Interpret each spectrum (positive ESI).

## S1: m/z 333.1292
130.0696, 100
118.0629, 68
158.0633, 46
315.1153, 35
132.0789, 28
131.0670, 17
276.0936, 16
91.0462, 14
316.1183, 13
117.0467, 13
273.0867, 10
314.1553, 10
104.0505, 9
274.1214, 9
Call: Neutral losses: H2O to 315.1153. Observed at 433 s.

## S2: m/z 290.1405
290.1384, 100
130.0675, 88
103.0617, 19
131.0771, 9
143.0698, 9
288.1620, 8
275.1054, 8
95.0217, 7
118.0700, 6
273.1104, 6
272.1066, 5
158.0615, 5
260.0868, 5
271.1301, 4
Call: Candidate ion formulas, none certain: C11H25NNaO4S+ 0.09; C13H24NO4S+ 0.09. Observed at 434 s.

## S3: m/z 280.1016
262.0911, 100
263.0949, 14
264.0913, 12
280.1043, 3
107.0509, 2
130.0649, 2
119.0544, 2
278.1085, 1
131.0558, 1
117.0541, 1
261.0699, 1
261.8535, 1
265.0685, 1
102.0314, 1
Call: Neutral losses: H2O to 262.0911. Candidate ion formulas, none certain: C14H18NO3S+ 0.60. Top candidate: [M+H]+ of C14H17NO3S. Observed at 440 s.

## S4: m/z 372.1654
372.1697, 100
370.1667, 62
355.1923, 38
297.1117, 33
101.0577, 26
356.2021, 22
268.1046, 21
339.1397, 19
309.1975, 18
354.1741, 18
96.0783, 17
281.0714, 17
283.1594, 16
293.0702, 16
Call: No annotation. Observed at 441 s.

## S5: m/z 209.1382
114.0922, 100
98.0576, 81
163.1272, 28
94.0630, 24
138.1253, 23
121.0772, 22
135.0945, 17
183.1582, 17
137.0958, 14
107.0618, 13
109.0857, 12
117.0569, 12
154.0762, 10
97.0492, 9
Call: Fragments with one fitting formula: 97.0492 C3H5N4+. Observed at 446 s.

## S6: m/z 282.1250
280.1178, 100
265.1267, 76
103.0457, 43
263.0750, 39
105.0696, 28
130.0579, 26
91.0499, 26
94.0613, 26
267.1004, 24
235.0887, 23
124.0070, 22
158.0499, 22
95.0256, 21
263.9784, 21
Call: Ion formula C16H16N3O2+; adduct and structure open. This ion alone may not settle the call. Observed at 450 s.

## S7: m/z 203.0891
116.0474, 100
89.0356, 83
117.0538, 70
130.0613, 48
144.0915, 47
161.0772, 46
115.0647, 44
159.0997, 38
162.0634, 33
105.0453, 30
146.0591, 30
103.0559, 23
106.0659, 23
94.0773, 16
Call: Neutral losses: C2H2O to 161.0772, CO2 to 159.0997. Fragments with one fitting formula: 117.0538 C5H9O3+. Observed at 453 s.

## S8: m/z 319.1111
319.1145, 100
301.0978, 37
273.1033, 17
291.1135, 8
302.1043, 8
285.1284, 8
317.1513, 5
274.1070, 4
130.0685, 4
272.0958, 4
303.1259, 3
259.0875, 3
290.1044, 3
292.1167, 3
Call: Neutral losses: H2O to 301.0978, CO to 291.1135, CH2O2 to 273.1033. Candidate ion formulas, none certain: C16H16FN2O4+ 0.78. Top candidate: [M+H]+ of C16H15FN2O4. If C16H16FN2O4+: peaks explained: 301.0978 C16H14FN2O3+, 291.1135 C15H16FN2O3+, 273.1033 C15H14FN2O2+, 259.0875 C14H12FN2O2+. Observed at 456 s.

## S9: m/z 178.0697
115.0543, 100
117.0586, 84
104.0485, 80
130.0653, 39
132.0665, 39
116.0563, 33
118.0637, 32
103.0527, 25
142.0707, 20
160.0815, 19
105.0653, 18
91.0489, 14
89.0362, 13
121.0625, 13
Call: Neutral losses: CH4S to 130.0653. Candidate ion formulas, none certain: C10H12NS+ 0.92. Top candidate: [M+H]+ of C10H11NS. If C10H12NS+: peaks explained: 130.0653 C9H8N+, 115.0543 C9H7+, 104.0485 C7H6N+, 103.0527 C8H7+. Observed at 456 s.

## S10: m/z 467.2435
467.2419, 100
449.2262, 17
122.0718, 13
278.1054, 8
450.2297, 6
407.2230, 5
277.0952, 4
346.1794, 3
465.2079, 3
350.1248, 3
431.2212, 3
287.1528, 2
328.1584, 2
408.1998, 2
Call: Neutral losses: 2 H2O to 431.2212, C2H4O2 to 407.2230. Observed at 462 s.

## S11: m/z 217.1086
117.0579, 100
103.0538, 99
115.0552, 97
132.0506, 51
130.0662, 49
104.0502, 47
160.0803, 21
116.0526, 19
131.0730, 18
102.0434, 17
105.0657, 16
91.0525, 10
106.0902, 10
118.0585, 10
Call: Candidate ion formulas, none certain: C11H13N4O+ 0.61. Top candidate: [M+H]+ of C11H12N4O. If C11H13N4O+: fragment formulas: 130.0662 C9H8N+, 115.0552 C9H7+, 104.0502 C7H6N+, 103.0538 C8H7+, 91.0525 C7H7+. Observed at 470 s.

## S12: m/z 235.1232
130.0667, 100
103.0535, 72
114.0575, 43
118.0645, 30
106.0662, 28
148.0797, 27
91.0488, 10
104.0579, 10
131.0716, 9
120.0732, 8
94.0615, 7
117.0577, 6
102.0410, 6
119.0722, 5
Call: Tentative composition C16H15N2+. Estimated probability 0.56. Observed at 471 s.
Annotated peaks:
- 130.0667 = C9H8N+
- 118.0645 = C8H8N+
- 106.0662 = C7H8N+
- 103.0535 = C8H7+

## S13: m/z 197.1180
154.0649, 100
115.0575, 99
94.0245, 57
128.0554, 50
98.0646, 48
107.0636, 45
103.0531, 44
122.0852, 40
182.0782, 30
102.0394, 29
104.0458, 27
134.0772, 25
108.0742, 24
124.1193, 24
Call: Tentative composition C11H17O3+. Much of the strong signal is not assigned to this ion. Observed at 477 s.

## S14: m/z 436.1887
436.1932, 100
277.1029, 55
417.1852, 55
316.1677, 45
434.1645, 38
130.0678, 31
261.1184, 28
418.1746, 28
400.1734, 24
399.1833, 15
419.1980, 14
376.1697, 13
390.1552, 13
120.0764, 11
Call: Neutral losses: H2O to 418.1746, C2H4O2 to 376.1697. Candidate ion formulas, none certain: C22H25F3N3O3+ 0.22. Observed at 479 s.

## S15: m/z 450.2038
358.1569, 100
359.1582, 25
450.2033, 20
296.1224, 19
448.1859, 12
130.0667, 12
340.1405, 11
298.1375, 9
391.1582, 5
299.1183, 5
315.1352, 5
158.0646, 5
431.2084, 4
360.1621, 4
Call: Candidate ion formulas, none certain: C25H28N3O5+ 0.11. Observed at 482 s.

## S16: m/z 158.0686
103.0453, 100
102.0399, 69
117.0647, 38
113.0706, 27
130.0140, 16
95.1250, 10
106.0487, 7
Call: Fragments with one fitting formula: 117.0647 C4H9N2O2+. Observed at 483 s.

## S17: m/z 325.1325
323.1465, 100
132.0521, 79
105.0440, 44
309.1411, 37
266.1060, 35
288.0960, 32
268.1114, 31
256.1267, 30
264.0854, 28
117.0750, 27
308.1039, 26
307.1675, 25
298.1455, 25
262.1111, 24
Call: Neutral losses: NH3 to 308.1039. Observed at 486 s.

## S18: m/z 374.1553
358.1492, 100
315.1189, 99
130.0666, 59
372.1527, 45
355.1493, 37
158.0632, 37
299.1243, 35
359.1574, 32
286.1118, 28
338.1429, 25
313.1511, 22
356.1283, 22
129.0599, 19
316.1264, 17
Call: Neutral losses: C2H5NO2 to 299.1243. Observed at 487 s.

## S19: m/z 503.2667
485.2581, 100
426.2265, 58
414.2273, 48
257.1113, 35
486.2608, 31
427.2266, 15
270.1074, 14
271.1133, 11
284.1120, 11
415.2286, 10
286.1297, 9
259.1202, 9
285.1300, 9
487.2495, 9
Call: Neutral losses: H2O to 485.2581. Candidate ion formulas, none certain: C22H40N4O7P+ 0.09. Observed at 488 s.

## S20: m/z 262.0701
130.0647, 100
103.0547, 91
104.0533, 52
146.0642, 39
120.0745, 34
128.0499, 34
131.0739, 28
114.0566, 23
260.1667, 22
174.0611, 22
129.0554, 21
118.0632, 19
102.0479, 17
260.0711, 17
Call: Fragments with one fitting formula: 114.0566 C5H8NO2+. Observed at 491 s.

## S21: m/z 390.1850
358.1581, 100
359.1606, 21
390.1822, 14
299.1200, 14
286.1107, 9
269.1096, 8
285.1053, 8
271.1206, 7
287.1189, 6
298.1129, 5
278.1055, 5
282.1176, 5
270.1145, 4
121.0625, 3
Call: Neutral losses: CH4O to 358.1581, C3H9NO2 to 299.1200. Candidate ion formulas, none certain: C20H25FN3O4+ 0.15. Observed at 496 s.

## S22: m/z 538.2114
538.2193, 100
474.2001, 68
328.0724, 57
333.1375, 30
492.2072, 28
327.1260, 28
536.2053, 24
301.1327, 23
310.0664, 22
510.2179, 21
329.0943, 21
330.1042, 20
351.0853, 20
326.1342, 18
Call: Neutral losses: CO to 510.2179, CH2O2 to 492.2072. Observed at 501 s.

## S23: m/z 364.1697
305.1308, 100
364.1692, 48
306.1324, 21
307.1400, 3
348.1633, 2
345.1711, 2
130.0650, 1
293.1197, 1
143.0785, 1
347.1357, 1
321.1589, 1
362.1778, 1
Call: Candidate ion formulas, none certain: C12H27N3NaO8+ 0.21. Observed at 508 s.

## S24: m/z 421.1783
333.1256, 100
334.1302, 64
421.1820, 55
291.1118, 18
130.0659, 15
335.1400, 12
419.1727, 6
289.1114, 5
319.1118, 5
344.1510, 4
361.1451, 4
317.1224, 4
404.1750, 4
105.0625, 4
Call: Candidate ion formulas, none certain: C24H25N2O5+ 0.24. Observed at 510 s.

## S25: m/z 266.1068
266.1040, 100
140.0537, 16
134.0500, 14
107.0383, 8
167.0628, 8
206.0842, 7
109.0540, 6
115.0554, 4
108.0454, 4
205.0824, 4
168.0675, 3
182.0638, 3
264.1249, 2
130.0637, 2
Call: Neutral losses: C2H4O2 to 206.0842. Observed at 513 s.

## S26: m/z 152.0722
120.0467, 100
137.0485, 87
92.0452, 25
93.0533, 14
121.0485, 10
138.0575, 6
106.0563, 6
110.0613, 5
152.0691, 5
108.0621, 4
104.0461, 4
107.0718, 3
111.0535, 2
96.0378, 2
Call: Ion formula C8H10NO2+; adduct and structure open. Much of the strong signal is not assigned to this ion. Observed at 516 s.

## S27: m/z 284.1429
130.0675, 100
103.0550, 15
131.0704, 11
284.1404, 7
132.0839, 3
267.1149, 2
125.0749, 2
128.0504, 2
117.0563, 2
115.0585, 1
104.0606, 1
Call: Candidate ion formulas, none certain: C13H22N3O2S+ 0.60. Top candidate: [M+H]+ of C13H21N3O2S. If C13H22N3O2S+: peaks explained: 130.0675 C6H12NS+, 103.0550 C8H7+. Observed at 518 s.

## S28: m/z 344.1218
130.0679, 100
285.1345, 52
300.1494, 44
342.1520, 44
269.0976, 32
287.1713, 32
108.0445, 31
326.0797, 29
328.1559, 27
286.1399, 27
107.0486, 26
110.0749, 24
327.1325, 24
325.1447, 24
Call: Unknown. Observed at 532 s.

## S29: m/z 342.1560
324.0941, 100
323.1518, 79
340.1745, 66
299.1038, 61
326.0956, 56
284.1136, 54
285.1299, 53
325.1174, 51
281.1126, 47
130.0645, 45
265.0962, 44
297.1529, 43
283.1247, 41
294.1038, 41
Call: No annotation. Observed at 536 s.

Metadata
Sample origin: Micromonospora craterilacus
Mass spectrometer: micrOTOF-Q II
Preparation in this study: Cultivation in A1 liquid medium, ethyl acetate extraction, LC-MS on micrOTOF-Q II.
Extract: ethyl acetate
Material: culture extract
Medium: A1 liquid medium
Dataset: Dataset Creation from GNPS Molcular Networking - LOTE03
